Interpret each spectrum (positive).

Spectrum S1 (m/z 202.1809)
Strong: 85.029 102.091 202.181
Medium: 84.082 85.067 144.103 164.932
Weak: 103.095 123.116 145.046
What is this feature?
Likely 4-Hydroxy-1-(2-hydroxyethyl)-2,2,6,6-tetramethylpiperidine, CC1(C)CC(O)CC(C)(C)N1CCO (C11H23NO2, [M+H]+). Likely class: Piperidines. Estimated probability 0.75. RT 18 s.
Chance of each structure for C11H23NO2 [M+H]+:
  75% 4-Hydroxy-1-(2-hydroxyethyl)-2,2,6,6-tetramethylpiperidine, CC1(C)CC(O)CC(C)(C)N1CCO
  3% 1-hydroxy-2,2,6-trimethyl-6-propylpiperidin-4-ol, CCCC1(C)CC(O)CC(C)(C)N1O
  22% not listed
Peaks:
  84.082 C5H10N+ tetrahydropyridinium (piperidine type)
  85.029 C4H5O2+ (loss of C7H19N)
  102.091 C5H12NO+ (loss of C6H12O)
  144.103 C7H14NO2+ (loss of C4H10)
  202.181 C11H24NO2+ precursor

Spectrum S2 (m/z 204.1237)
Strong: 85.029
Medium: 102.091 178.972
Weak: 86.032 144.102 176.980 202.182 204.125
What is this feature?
Composition C9H18NO4+; not identified further. A better scan would help confirm this. Estimated probability 0.96. RT 21 s.
Peaks:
  85.029 C4H5O2+ (loss of C5H13NO2)
  102.091 C5H12NO+ (loss of C4H6O3)
  144.102 C7H14NO2+ (loss of C2H4O2)
  204.125 C9H18NO4+ precursor

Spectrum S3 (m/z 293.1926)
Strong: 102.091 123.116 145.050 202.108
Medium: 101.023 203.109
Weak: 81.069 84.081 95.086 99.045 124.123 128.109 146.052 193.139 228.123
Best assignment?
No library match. No formula scored well. By mass alone: 95.086 C7H11+, 84.081 C5H10N+. RT 157 s.

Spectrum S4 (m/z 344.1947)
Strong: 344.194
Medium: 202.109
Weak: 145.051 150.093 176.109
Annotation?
Best ion formula, uncertain: C17H27N3NaO3+. This ion alone may not settle the call. Estimated probability 0.76. RT 169 s.
Peaks:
  145.051 C7H8NNaO+•
  202.109 C10H15N2NaO+•
  344.194 C17H27N3NaO3+ precursor

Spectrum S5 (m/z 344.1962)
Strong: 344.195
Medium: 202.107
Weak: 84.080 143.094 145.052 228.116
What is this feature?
Best ion formula, uncertain: C17H27N3NaO3+. This ion alone may not settle the call. RT 172 s.

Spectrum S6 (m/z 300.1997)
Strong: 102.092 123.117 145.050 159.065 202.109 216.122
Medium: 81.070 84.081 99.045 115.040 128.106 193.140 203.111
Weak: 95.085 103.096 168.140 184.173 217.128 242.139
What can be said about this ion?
Probably not a sample metabolite as such: magnesium adduct ion, MgC12H31NO4Na+. Estimated probability 0.56. RT 177 s.

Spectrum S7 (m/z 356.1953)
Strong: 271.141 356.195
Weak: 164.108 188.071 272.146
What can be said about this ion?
Composition C18H27N3NaO3+; not identified further. This ion alone may not settle the call. RT 179 s.

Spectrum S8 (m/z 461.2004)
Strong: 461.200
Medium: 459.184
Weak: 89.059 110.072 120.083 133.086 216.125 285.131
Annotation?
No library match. No formula scored well. By mass alone: 133.086 C6H13O3+, 89.059 C4H9O2+. Often a marker: 133.086 (polyethylene glycol unit), 89.059 (polyethylene glycol unit); isomers are possible. RT 186 s.

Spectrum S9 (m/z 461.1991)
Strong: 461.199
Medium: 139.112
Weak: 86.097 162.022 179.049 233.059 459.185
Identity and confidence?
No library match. Tentative formulas, best first: C29H25N4O2+, score 0.09. By mass alone: 139.112 C9H15O+, 86.097 C5H12N+. Often a marker: 86.097 (leucine or isoleucine immonium); isomers are possible. RT 190 s.

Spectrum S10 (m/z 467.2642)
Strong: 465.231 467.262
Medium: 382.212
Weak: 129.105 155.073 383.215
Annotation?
Best ion formula, uncertain: C24H36N4NaO4+. A better scan would help confirm this. RT 199 s.

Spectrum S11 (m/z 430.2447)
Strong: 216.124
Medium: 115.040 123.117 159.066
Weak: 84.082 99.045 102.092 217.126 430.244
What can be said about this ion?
Likely COC(=O)CCC(=O)OCCN1C(C)(C)CC(OC(=O)CCC(=O)OC)CC1(C)C (C21H35NO8, [M+H]+). Likely class: Carboxylic acids and derivatives. Estimated probability 0.78. RT 203 s.
Chance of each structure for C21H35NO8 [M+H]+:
  78% COC(=O)CCC(=O)OCCN1C(C)(C)CC(OC(=O)CCC(=O)OC)CC1(C)C
  22% not listed
Peaks:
  84.082 C5H10N+ tetrahydropyridinium (piperidine type)
  99.045 C5H7O2+
  102.092 C5H12NO+
  115.040 C5H7O3+ from *C(=O)CCC(=O)OC
  123.117 C9H15+
  159.066 C7H11O4+ from *CCOC(=O)CCC(=O)OC
  216.124 C10H18NO4+
  430.244 C21H36NO8+ precursor

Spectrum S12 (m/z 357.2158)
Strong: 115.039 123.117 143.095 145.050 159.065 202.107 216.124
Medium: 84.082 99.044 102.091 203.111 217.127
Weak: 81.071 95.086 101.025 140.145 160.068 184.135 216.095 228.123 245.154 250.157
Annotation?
Probably not a sample metabolite as such: magnesium adduct ion, MgC17H34N2O2Cl+. Estimated probability 0.51. RT 208 s.

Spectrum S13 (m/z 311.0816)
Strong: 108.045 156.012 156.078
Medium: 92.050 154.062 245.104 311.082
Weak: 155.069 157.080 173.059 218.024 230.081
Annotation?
Likely Sulfadimethoxine, COc1cc(NS(=O)(=O)c2ccc(N)cc2)nc(OC)n1 (C12H14N4O4S, [M+H]+). Likely class: Benzene and substituted derivatives. Estimated probability 0.79. RT 231 s.
Chance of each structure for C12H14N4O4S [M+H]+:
  79% Sulfadimethoxine, COc1cc(NS(=O)(=O)c2ccc(N)cc2)nc(OC)n1
  9% sulphamoprine, COc1cc(OC)nc(NS(=O)(=O)c2ccc(N)cc2)n1
  5% Sulfadoxine, COc1ncnc(NS(=O)(=O)c2ccc(N)cc2)c1OC
  7% not listed
Peaks:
  92.050 C6H6N+ from *c1ccc(N)cc1
  108.045 C6H6NO+
  154.062 C6H8N3O2+ from *Nc1cc(OC)nc(OC)n1
  156.012 C6H6NO2S+ from *S(=O)(=O)c1ccc(N)cc1
  156.078 C6H10N3O2+ from *Nc1cc(OC)nc(OC)n1
  218.024 C6H8N3O4S+ from *S(=O)(=O)Nc1cc(OC)nc(OC)n1
  245.104 C12H13N4O2+ (loss of H2O2S)
  311.082 C12H15N4O4S+ precursor

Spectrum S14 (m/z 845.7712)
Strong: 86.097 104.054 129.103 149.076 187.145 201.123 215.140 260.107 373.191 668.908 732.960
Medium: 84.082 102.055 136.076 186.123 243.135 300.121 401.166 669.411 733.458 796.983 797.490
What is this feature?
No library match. No formula scored well. By mass alone: 129.103 C6H13N2O+, 102.055 C4H8NO2+, 86.097 C5H12N+, 84.082 C5H10N+. Often a marker: 86.097 (leucine or isoleucine immonium), 84.082 (lysine or pipecolate immonium); isomers are possible. RT 236 s.

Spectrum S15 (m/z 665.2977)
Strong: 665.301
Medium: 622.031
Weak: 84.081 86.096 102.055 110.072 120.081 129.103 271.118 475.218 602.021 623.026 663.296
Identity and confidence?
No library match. No formula scored well. By mass alone: 129.103 C6H13N2O+, 110.072 C5H8N3+, 102.055 C4H8NO2+, 86.096 C5H12N+, 84.081 C5H10N+. Often a marker: 86.096 (leucine or isoleucine immonium); isomers are possible. RT 237 s.

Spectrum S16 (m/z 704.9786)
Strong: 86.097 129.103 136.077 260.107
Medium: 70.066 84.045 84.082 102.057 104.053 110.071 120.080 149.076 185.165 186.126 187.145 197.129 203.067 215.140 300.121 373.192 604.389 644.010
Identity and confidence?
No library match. No formula scored well. By mass alone: 136.077 C8H10NO+, 129.103 C6H13N2O+, 110.071 C5H8N3+, 86.097 C5H12N+, 84.045 C4H6NO+. Often a marker: 136.077 (tyrosine immonium), 110.071 (histidine immonium), 86.097 (leucine or isoleucine immonium); isomers are possible. RT 239 s.

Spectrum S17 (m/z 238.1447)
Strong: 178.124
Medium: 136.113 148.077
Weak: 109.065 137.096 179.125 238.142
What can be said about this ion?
Likely formula C13H19NO3 ([M+H]+, ion C13H20NO3+). Estimated probability 0.86. RT 296 s.
Peaks:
  109.065 C7H9O+ (loss of C6H11NO2)
  136.113 C9H14N+ (loss of C4H6O3)
  137.096 C9H13O+ (loss of C4H7NO2)
  148.077 C9H10NO+ (loss of C4H10O2)
  178.124 C11H16NO+ (loss of C2H4O2)
  238.142 C13H20NO3+ precursor

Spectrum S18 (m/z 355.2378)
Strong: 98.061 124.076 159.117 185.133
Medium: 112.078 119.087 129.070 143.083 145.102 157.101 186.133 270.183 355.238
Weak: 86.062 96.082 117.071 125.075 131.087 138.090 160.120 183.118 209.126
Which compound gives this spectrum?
Best ion formula, uncertain: C22H31N2O2+. Estimated probability 0.77. RT 306 s.
Peaks:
  96.082 C6H10N+
  98.061 C5H8NO+
  119.087 C9H11+
  124.076 C7H10NO+
  129.070 C10H9+
  131.087 C10H11+
  145.102 C11H13+
  157.101 C12H13+ (loss of C10H18N2O2)
  159.117 C12H15+ (loss of C10H16N2O2)
  183.118 C14H15+ (loss of C8H16N2O2)
  185.133 C14H17+ (loss of C8H14N2O2)
  355.238 C22H31N2O2+ precursor

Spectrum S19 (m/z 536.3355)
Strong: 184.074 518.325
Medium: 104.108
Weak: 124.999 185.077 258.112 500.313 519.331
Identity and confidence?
Likely formula C26H50NO8P ([M+H]+, ion C26H51NO8P+). Likely class: Glycerophospholipids. Estimated probability 0.81. RT 311 s.
Peaks:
  104.108 C5H14NO+
  124.999 C2H6O4P+
  258.112 C8H21NO6P+
  518.325 C26H49NO7P+ (loss of H2O)

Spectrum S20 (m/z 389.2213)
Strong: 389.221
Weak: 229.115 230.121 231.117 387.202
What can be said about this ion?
Best ion formula, uncertain: C23H30N2NaO2+. A better scan would help confirm this. RT 322 s.

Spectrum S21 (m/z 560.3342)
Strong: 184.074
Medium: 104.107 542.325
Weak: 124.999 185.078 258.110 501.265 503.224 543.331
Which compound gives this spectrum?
Likely formula C28H50NO8P ([M+H]+, ion C28H51NO8P+). Likely class: Glycerophospholipids. Estimated probability 0.99. RT 326 s.
Peaks:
  104.107 C5H14NO+
  258.110 C8H21NO6P+
  501.265 C25H42O8P+ (loss of C3H9N)
  542.325 C28H49NO7P+ (loss of H2O)

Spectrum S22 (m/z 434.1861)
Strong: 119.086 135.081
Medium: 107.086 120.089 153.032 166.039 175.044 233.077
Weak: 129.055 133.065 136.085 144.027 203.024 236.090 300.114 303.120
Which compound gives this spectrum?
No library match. No formula scored well. By mass alone: 135.081 C9H11O+, 119.086 C9H11+, 107.086 C8H11+. RT 343 s.

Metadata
Organism: Mus musculus
MS platform: impact
Preparation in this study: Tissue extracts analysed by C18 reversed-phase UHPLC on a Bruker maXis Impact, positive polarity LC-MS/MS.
Sample: method: C18 RP-UHPLC positive maXis Impact; material: uterus; treatment: Trichomonas colonization
